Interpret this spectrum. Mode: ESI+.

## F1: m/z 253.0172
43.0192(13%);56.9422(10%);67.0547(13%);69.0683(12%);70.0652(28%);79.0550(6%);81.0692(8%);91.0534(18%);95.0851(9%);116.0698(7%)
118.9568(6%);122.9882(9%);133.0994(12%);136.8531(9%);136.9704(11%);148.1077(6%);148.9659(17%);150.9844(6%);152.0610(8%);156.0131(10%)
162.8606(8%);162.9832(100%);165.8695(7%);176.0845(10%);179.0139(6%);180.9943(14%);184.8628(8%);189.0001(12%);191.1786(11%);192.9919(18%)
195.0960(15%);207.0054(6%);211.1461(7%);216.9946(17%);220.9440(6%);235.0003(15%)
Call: Mass differences fit 2 H2O to 216.9946, CH2O2 + H2O to 189.0001. Fragments with one fitting formula: 91.0534 C7H7+, 67.0547 C5H7+. No confident formula. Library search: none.

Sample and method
Species: Homo sapiens
Mass spectrometer: 6545 Q-TOF LC/MS
Study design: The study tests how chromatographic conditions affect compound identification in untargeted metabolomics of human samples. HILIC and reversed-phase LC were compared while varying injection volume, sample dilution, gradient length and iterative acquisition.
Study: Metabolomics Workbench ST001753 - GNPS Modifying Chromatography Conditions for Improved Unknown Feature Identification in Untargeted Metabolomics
